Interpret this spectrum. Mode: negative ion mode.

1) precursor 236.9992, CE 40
  59.013   190 "C2H3O2-"
  74.990   160
  75.008   137 "C2H3O3-"
  96.960   226
  101.024   221
  104.996   476 "C4F3-"
  105.038   292
  120.996   299
  125.004   149
  132.990   1000 "C5F3O-"
  135.012   180
  149.029   315
  152.996   890 "C5HF4O-"
  161.047   159
  169.012   163
  173.005   451
  216.994   197
  237.003   491
Annotation?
Tentative composition C6H3F6O3-. Confidence 0.60. The spectrum may be mixed. RT 5.0 min.

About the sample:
Source: Triticum aestivum
Acquired on: Thermo Q Exactive HF-X Orbitrap
Preparation in this study: Grains (100 mg) ground in liquid nitrogen, extracted with 80% methanol, diluted to 53% methanol. Hypersil Gold C18 column, 12-min gradient, Q Exactive HF-X, positive and negative polarity.
Method: negative polarity, C18
Extract: 80% methanol
Material: grain
Strain: Zhoumai 22
Run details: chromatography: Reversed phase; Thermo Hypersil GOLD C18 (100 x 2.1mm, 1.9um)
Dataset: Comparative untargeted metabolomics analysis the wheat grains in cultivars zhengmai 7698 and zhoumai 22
